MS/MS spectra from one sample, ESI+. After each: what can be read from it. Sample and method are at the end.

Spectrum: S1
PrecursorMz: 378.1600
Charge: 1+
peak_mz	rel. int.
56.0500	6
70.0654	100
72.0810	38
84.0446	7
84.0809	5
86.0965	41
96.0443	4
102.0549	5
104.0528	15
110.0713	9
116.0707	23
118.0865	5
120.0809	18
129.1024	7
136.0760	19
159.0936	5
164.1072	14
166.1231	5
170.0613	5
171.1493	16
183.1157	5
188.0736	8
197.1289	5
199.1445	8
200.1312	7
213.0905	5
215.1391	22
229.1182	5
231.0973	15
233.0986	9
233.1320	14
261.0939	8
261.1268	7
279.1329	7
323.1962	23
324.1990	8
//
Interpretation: Fragments with one fitting formula: 120.0809 C8H10N+, 116.0707 C5H10NO2+, 102.0549 C4H8NO2+, 86.0965 C5H12N+, 84.0809 C5H10N+, 84.0446 C4H6NO+, 72.0810 C4H10N+, 70.0654 C4H8N+, 56.0500 C3H6N+. Commonly read as 120.0809 (phenylalanine immonium), 86.0965 (leucine or isoleucine immonium), 70.0654 (proline immonium), though other structures fit. Observed at 106 s.

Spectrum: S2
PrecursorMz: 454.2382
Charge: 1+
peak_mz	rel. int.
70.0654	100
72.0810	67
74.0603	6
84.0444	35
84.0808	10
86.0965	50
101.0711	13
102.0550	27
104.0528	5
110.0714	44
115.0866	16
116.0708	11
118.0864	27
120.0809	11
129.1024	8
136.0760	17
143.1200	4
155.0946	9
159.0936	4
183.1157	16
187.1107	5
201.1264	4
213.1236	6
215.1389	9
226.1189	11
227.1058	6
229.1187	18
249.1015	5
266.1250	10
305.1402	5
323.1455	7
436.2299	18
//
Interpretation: Precursor loses H2O to 436.2299. Fragments with one fitting formula: 120.0809 C8H10N+, 118.0864 C5H12NO2+, 116.0708 C5H10NO2+, 115.0866 C5H11N2O+, 102.0550 C4H8NO2+, 101.0711 C4H9N2O+, 86.0965 C5H12N+, 84.0808 C5H10N+, 84.0444 C4H6NO+, 74.0603 C3H8NO+, 72.0810 C4H10N+, 70.0654 C4H8N+. Commonly read as 86.0965 (leucine or isoleucine immonium), 84.0444 (glutamate or glutamine fragment), 70.0654 (proline immonium), though other structures fit. Formula candidates: C18H36N3O10+ 0.31. Observed at 120 s.

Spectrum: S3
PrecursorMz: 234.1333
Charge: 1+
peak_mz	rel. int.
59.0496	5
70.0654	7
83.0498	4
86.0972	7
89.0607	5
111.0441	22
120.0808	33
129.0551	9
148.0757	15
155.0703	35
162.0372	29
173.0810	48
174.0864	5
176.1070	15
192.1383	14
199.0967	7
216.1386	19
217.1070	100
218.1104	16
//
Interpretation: Ion C10H20NO5+, likely [M+H]+ of C10H19NO5; structure open. Observed at 146 s.
Chance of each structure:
- 15% Lactone G (AA-DEG), O=C1CCCCC(=O)OCCOCCO1 as [M+NH4]+
- 6% Hopantenic acid, CC(C)(CO)C(O)C(=O)NCCCC(=O)O as [M+H]+
- 79% not listed
Peaks:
- 217.1070 = C10H17O5+
- 199.0967 = C10H15O4+
- 173.0810 = C8H13O4+
- 155.0703 = C8H11O3+
- 148.0757 = C9H10NO+
- 129.0551 = C6H9O3+
- 120.0808 = C8H10N+
- 111.0441 = C6H7O2+
- 89.0607 = C4H9O2+
- 86.0972 = C5H12N+
- 83.0498 = C5H7O+
- 70.0654 = C4H8N+
- 59.0496 = C3H7O+

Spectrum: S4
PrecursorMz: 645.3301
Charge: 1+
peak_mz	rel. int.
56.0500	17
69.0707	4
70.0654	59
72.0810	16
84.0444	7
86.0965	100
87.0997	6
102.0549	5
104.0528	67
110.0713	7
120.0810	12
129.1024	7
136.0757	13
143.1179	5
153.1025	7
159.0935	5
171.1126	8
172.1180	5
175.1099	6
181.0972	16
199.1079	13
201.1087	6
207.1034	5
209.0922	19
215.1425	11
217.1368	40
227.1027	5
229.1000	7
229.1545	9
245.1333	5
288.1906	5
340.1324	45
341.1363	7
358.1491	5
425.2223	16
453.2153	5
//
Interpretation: Tentative composition C28H49N6O9S+. Observed at 153 s.
Chance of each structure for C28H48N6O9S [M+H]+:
- 18% CCC(C)C(NC(=O)C(CCSC)NC(=O)C1CCCN1C(=O)C(N)CCC(=O)O)C(=O)NCC(=O)NC(C(=O)O)C(C)C
- 82% not listed
Peaks:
- 358.1491 = C16H24NO8+
- 229.1545 = C11H21N2O3+
- 217.1368 = C10H21N2OS+
- 215.1425 = C15H19O+
- 209.0922 = C10H13N2O3+
- 201.1087 = C6H13N6O2+
- 199.1079 = C9H15N2O3+
- 181.0972 = C9H13N2O2+
- 171.1126 = C8H15N2O2+
- 153.1025 = C8H13N2O+
- 143.1179 = C7H15N2O+
- 136.0757 = C8H10NO+
- 129.1024 = C6H13N2O+
- 120.0810 = C8H10N+
- 110.0713 = C5H8N3+
- 104.0528 = C4H10NS+
- 102.0549 = C4H8NO2+
- 86.0965 = C5H12N+
- 84.0444 = C4H6NO+
- 72.0810 = C4H10N+
- 70.0654 = C4H8N+
- 69.0707 = C5H9+
- 56.0500 = C3H6N+

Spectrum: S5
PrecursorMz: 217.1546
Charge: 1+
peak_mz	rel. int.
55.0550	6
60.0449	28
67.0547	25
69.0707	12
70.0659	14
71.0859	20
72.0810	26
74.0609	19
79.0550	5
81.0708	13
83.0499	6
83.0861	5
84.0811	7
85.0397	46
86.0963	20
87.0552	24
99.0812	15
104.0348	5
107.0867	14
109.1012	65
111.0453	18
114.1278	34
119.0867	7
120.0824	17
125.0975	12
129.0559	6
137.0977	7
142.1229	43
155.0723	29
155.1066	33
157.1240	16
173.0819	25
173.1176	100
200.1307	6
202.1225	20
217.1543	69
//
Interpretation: Tentative composition C10H21N2O3+. Observed at 155 s.
Peaks:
- 217.1543 = precursor
- 173.1176 = C9H17O3+
- 155.1066 = C9H15O2+
- 142.1229 = C8H16NO+
- 114.1278 = C7H16N+
- 109.1012 = C8H13+
- 107.0867 = C8H11+
- 104.0348 = C3H6NO3+
- 99.0812 = C6H11O+
- 87.0552 = C3H7N2O+
- 86.0963 = C5H12N+
- 85.0397 = C3H5N2O+
- 84.0811 = C5H10N+
- 83.0861 = C6H11+
- 83.0499 = C5H7O+
- 81.0708 = C6H9+
- 79.0550 = C6H7+
- 74.0609 = C3H8NO+
- 72.0810 = C4H10N+
- 71.0859 = C5H11+
- 70.0659 = C4H8N+
- 69.0707 = C5H9+
- 67.0547 = C5H7+
- 60.0449 = C2H6NO+
- 55.0550 = C4H7+

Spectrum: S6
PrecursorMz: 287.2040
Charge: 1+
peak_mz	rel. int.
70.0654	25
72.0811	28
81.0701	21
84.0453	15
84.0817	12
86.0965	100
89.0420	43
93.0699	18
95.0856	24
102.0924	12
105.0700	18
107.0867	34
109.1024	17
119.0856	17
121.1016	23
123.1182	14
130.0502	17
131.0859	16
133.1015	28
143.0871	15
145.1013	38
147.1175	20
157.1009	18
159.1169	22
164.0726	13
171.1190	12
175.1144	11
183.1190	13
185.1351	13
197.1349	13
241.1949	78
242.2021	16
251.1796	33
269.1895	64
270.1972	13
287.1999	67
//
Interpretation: Fragments with one fitting formula: 95.0856 C7H11+, 86.0965 C5H12N+, 84.0817 C5H10N+, 84.0453 C4H6NO+, 81.0701 C6H9+, 72.0811 C4H10N+, 70.0654 C4H8N+. Commonly read as 86.0965 (leucine or isoleucine immonium), 70.0654 (proline immonium), though other structures fit. Observed at 161 s.

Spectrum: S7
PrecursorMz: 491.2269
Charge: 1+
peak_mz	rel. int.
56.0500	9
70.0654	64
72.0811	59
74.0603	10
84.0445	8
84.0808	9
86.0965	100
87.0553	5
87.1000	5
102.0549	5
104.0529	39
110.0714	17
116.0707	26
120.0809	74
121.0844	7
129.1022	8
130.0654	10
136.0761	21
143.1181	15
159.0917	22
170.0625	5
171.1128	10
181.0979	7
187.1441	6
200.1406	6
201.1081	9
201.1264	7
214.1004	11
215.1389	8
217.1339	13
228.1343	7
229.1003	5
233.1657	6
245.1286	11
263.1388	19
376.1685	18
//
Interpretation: Fragments with one fitting formula: 159.0917 C10H11N2+, 136.0761 C8H10NO+, 130.0654 C9H8N+, 120.0809 C8H10N+, 116.0707 C5H10NO2+, 102.0549 C4H8NO2+, 87.0553 C3H7N2O+, 86.0965 C5H12N+, 84.0808 C5H10N+, 84.0445 C4H6NO+, 74.0603 C3H8NO+, 72.0811 C4H10N+, 70.0654 C4H8N+, 56.0500 C3H6N+. Commonly read as 159.0917 (tryptophan immonium), 136.0761 (tyrosine immonium), 120.0809 (phenylalanine immonium), though other structures fit. Observed at 162 s.

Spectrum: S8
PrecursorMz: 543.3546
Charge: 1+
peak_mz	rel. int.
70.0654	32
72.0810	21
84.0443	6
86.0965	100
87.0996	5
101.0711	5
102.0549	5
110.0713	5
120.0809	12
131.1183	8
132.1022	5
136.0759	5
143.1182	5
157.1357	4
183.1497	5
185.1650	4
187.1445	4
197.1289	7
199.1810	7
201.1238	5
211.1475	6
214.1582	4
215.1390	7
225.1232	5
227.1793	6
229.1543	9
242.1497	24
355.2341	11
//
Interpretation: Fragments with one fitting formula: 131.1183 C6H15N2O+, 120.0809 C8H10N+, 101.0711 C4H9N2O+, 86.0965 C5H12N+, 84.0443 C4H6NO+, 72.0810 C4H10N+, 70.0654 C4H8N+. Commonly read as 86.0965 (leucine or isoleucine immonium), 70.0654 (proline immonium), though other structures fit. Observed at 162 s.

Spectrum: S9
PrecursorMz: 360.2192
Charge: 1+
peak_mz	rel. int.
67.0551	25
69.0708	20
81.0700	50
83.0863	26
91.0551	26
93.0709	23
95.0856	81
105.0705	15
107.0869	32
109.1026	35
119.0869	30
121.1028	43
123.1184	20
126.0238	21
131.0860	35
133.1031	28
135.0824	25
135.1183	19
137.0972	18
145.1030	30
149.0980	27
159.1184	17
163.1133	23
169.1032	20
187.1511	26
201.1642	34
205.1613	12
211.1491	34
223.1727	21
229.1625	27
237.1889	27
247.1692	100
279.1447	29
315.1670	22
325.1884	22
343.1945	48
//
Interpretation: Tentative composition C18H34NO4S+. Observed at 226 s.
Peaks:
- 343.1945 = C18H31O4S+
- 247.1692 = C16H23O2+
- 229.1625 = C13H25OS+
- 211.1491 = C16H19+
- 205.1613 = C11H25OS+
- 201.1642 = C15H21+
- 187.1511 = C11H23S+
- 137.0972 = C9H13O+
- 131.0860 = C10H11+
- 105.0705 = C8H9+
- 95.0856 = C7H11+
- 93.0709 = C7H9+
- 91.0551 = C7H7+
- 83.0863 = C6H11+
- 81.0700 = C6H9+
- 69.0708 = C5H9+
- 67.0551 = C5H7+

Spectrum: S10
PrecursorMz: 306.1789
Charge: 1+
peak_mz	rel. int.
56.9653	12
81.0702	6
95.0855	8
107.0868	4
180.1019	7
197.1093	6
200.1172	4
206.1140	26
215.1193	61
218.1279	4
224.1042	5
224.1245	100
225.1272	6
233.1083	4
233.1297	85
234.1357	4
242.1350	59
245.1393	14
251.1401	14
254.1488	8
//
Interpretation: Fragments with one fitting formula: 95.0855 C7H11+, 81.0702 C6H9+. Observed at 241 s.

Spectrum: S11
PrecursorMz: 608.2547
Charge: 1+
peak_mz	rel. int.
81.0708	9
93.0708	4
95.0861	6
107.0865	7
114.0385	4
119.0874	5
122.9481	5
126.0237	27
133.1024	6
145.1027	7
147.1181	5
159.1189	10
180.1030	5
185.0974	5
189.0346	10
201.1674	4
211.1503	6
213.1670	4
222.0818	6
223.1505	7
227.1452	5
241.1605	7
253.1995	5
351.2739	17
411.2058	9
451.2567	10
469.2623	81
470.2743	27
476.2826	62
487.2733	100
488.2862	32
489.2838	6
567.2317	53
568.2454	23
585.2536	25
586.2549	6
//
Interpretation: Fragments with one fitting formula: 107.0865 C8H11+, 95.0861 C7H11+, 81.0708 C6H9+. Observed at 267 s.

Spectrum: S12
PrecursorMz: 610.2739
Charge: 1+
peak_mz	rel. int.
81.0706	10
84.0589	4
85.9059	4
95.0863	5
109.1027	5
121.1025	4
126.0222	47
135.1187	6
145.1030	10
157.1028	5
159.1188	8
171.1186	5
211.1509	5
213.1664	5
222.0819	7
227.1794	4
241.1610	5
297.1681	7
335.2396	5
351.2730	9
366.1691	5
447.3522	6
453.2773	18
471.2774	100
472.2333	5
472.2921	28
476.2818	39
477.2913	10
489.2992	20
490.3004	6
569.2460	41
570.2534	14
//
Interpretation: Fragments with one fitting formula: 95.0863 C7H11+, 81.0706 C6H9+. Observed at 278 s.

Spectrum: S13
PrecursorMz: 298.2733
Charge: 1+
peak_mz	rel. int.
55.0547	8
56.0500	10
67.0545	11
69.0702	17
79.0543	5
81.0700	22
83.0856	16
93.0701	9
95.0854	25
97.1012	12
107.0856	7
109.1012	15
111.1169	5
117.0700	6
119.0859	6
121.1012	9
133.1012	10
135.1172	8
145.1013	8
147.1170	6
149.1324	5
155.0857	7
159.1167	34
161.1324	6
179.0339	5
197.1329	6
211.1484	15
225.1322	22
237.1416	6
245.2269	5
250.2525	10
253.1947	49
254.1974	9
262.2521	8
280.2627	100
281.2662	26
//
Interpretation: Ion C18H36NO2+, likely [M+H]+ of C18H35NO2; structure open. Observed at 286 s.
Peaks:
- 280.2627 = C18H34NO+
- 262.2521 = C18H32N+
- 250.2525 = C17H32N+
- 245.2269 = C18H29+
- 161.1324 = C12H17+
- 159.1167 = C12H15+
- 149.1324 = C11H17+
- 147.1170 = C11H15+
- 145.1013 = C11H13+
- 135.1172 = C10H15+
- 133.1012 = C10H13+
- 121.1012 = C9H13+
- 119.0859 = C9H11+
- 117.0700 = C9H9+
- 111.1169 = C8H15+
- 109.1012 = C8H13+
- 107.0856 = C8H11+
- 97.1012 = C7H13+
- 95.0854 = C7H11+
- 93.0701 = C7H9+
- 83.0856 = C6H11+
- 81.0700 = C6H9+
- 79.0543 = C6H7+
- 69.0702 = C5H9+
- 67.0545 = C5H7+
- 56.0500 = C3H6N+
- 55.0547 = C4H7+

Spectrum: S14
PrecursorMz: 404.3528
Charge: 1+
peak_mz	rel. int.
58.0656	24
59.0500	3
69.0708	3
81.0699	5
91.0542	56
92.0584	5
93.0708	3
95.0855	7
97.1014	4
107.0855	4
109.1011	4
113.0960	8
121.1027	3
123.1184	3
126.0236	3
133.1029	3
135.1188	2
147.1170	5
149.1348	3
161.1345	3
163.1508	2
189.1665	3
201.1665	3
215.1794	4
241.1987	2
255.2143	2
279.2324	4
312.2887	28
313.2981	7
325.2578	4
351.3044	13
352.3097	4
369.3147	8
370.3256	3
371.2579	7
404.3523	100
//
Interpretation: Precursor loses H2O + NH3 to 369.3147. Formula candidates: C26H46NO2+ 0.74. If right, neutral C26H45NO2, [M+H]+. Under C26H46NO2+: main product ions: 369.3147 C26H41O+, 351.3044 C26H39+, 312.2887 C19H38NO2+, 279.2324 C18H31O2+, 215.1794 C16H23+, 147.1170 C11H15+, 113.0960 C7H13O+, 109.1011 C8H13+, 107.0855 C8H11+, 97.1014 C7H13+, 95.0855 C7H11+, 93.0708 C7H9+, 91.0542 C7H7+, 81.0699 C6H9+, 69.0708 C5H9+, 59.0500 C3H7O+, 58.0656 C3H8N+. Observed at 308 s.

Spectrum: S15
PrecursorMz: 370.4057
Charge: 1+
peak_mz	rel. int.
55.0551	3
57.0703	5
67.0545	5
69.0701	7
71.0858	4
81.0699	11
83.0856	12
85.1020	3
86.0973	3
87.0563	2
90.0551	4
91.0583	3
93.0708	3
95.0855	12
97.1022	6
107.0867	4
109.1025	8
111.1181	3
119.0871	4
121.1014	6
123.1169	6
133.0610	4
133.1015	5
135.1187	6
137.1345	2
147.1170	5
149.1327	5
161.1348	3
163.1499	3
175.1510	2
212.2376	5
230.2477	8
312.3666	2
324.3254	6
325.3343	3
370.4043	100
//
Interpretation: Fragments with one fitting formula: 149.1327 C11H17+, 147.1170 C11H15+, 133.1015 C10H13+, 123.1169 C9H15+, 121.1014 C9H13+, 107.0867 C8H11+, 97.1022 C7H13+, 95.0855 C7H11+, 93.0708 C7H9+, 90.0551 C3H8NO2+, 87.0563 C3H7N2O+, 86.0973 C5H12N+, 85.1020 C6H13+, 83.0856 C6H11+, 81.0699 C6H9+, 71.0858 C5H11+, 69.0701 C5H9+, 67.0545 C5H7+, 57.0703 C4H9+, 55.0551 C4H7+. Commonly read as 86.0973 (leucine or isoleucine immonium), though other structures fit. Formula candidates: C24H52NO+ 0.41. Observed at 322 s.

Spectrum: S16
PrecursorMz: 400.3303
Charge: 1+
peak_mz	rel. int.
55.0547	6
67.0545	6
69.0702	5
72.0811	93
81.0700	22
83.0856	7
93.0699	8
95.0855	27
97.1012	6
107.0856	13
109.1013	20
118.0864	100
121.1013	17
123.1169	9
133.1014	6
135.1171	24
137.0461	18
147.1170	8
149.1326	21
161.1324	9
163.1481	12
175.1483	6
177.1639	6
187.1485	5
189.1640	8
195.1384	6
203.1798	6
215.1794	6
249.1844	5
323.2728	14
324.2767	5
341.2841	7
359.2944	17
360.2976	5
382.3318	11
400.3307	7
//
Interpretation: Tentative composition C27H43O2+. What was isolated is the M+1 isotope of that ion. Observed at 325 s.

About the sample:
Source: Mus musculus
Instrument: Q-Exactive
Preparation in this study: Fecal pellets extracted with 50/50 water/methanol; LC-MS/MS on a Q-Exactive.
Setting: On counter
Material: feces
Cage: 3
Treatment: room air control
Dose: 8 weeks
Genotype: LDLR knockout
Latitude and longitude as deposited: 32.84 N, 117.26 W
Time: collection 2
Extract: 50/50 water/methanol
Medium: high-fat diet
Dataset: Mouse Fecal Metabolites
Keywords: Mouse, Fecal, Feces
MassIVE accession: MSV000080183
